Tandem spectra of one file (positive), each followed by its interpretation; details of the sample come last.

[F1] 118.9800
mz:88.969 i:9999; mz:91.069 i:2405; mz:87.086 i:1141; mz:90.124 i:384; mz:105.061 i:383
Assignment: Likely inorganic or metal-containing ion. This scan alone may not settle the call. Eluted at 10.9 min.

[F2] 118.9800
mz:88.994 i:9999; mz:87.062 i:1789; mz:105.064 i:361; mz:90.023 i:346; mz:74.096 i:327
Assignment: Likely inorganic or metal-containing ion. This scan alone may not settle the call. Eluted at 10.8 min.

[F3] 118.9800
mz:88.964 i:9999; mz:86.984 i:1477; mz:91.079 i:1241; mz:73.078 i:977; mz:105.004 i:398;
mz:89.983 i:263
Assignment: Likely inorganic or metal-containing ion. This scan alone may not settle the call. Eluted at 10.8 min.

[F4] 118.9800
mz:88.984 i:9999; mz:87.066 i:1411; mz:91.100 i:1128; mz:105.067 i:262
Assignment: Likely inorganic or metal-containing ion. Eluted at 10.8 min.

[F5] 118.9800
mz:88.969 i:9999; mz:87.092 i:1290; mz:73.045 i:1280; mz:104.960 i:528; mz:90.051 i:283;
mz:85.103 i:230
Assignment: Likely inorganic or metal-containing ion. This scan alone may not settle the call. Eluted at 10.8 min.

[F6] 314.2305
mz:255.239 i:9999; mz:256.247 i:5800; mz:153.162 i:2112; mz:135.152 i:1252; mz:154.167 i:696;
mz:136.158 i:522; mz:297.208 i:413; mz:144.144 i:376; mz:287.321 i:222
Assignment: Ion formula probably C17H32NO4+. This scan alone may not settle the call. Some main peaks are unassigned, so the spectrum may be mixed. Eluted at 10.8 min.

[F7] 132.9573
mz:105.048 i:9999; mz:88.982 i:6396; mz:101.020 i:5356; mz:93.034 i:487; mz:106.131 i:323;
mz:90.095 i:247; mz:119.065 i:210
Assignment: Likely inorganic or metal-containing ion. This scan alone may not settle the call. Eluted at 10.8 min.

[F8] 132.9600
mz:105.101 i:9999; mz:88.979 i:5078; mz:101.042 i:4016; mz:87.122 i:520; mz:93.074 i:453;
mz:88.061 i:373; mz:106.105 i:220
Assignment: Likely inorganic or metal-containing ion. This scan alone may not settle the call. Eluted at 10.9 min.

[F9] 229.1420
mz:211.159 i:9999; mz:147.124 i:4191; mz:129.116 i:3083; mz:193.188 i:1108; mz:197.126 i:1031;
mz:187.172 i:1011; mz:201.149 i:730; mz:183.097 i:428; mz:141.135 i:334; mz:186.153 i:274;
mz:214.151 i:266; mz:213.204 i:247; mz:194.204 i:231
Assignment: Ion formula probably C12H21O4+. This scan alone may not settle the call. Some main peaks are unassigned, so the spectrum may be mixed. Eluted at 10.9 min.

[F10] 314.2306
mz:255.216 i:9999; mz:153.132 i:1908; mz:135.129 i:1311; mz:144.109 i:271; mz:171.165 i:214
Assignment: Ion formula probably C17H32NO4+. This scan alone may not settle the call. Some main peaks are unassigned, so the spectrum may be mixed. Eluted at 10.8 min.

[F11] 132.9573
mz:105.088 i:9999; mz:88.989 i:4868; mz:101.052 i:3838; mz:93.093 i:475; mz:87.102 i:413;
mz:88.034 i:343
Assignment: Likely inorganic or metal-containing ion. This scan alone may not settle the call. Eluted at 10.9 min.

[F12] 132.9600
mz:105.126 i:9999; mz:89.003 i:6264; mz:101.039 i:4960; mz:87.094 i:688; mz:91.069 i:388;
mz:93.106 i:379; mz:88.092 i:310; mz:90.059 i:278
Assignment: Likely inorganic or metal-containing ion. This scan alone may not settle the call. Eluted at 10.8 min.

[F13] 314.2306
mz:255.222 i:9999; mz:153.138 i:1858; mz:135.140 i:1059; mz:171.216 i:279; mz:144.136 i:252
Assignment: Ion formula probably C17H32NO4+. This scan alone may not settle the call. Some main peaks are unassigned, so the spectrum may be mixed. Eluted at 10.8 min.

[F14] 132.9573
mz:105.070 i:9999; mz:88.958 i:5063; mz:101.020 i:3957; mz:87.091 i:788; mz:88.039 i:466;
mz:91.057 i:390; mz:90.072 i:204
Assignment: Likely inorganic or metal-containing ion. This scan alone may not settle the call. Eluted at 10.8 min.

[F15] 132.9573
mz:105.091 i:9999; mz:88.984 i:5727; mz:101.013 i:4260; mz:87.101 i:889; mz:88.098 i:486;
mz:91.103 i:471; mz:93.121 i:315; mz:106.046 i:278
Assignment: Likely inorganic or metal-containing ion. This scan alone may not settle the call. Eluted at 10.8 min.

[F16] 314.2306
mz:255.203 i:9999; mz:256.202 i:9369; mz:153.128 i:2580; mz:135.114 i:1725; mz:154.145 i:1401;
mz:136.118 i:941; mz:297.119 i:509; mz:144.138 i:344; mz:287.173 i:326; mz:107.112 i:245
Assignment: Ion formula probably C17H32NO4+. This scan alone may not settle the call. Some main peaks are unassigned, so the spectrum may be mixed. Eluted at 10.8 min.

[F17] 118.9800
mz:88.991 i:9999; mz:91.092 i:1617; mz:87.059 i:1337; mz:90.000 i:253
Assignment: Likely inorganic or metal-containing ion. This scan alone may not settle the call. Eluted at 10.8 min.

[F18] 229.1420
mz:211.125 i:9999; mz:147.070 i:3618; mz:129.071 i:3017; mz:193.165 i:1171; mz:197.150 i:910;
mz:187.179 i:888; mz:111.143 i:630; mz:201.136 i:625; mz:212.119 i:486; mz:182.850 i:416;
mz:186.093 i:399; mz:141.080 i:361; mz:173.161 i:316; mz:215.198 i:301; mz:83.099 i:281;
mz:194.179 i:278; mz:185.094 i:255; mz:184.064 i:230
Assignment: Ion formula probably C12H21O4+. This scan alone may not settle the call. Some main peaks are unassigned, so the spectrum may be mixed. Eluted at 10.8 min.

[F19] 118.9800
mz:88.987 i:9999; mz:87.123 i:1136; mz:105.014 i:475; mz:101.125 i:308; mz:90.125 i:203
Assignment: Likely inorganic or metal-containing ion. This scan alone may not settle the call. Eluted at 10.8 min.

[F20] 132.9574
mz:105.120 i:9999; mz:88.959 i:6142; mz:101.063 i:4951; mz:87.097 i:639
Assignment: Likely inorganic or metal-containing ion. This scan alone may not settle the call. Eluted at 10.8 min.

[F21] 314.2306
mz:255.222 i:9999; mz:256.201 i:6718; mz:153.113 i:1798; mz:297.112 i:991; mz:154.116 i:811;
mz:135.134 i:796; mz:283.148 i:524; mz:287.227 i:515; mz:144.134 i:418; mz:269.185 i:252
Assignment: Ion formula probably C17H32NO4+. This scan alone may not settle the call. Eluted at 10.8 min.

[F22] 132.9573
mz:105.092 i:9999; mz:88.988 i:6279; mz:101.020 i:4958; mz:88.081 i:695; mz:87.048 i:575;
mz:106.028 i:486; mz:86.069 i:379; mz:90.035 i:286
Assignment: Likely inorganic or metal-containing ion. This scan alone may not settle the call. Eluted at 10.8 min.

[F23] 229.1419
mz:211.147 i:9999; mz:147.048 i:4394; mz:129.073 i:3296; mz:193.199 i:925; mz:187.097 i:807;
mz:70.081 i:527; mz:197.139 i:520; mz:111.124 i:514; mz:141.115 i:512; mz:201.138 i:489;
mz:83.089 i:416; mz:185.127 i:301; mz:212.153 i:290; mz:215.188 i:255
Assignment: Ion formula probably C12H21O4+. This scan alone may not settle the call. Some main peaks are unassigned, so the spectrum may be mixed. Eluted at 10.8 min.

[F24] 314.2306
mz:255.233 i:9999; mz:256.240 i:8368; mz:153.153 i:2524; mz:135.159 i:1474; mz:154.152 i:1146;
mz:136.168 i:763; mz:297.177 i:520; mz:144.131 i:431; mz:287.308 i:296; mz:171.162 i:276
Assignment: Ion formula probably C17H32NO4+. This scan alone may not settle the call. Eluted at 10.8 min.
Peak formulas, by exact mass: 255.233 C16H31O2+ loss of CHNO2

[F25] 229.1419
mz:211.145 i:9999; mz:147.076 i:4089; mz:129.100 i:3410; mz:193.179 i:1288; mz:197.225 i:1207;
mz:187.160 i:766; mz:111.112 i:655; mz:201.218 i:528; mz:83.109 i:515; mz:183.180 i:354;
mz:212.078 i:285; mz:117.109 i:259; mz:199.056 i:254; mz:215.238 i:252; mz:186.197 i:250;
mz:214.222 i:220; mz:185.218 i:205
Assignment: Ion formula probably C12H21O4+. This scan alone may not settle the call. Some main peaks are unassigned, so the spectrum may be mixed. Eluted at 10.9 min.

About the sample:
Species: Homo sapiens
Acquired on: LTQ Orbitrap Velos (Thermo Scientific)
Material: maternal plasma
Data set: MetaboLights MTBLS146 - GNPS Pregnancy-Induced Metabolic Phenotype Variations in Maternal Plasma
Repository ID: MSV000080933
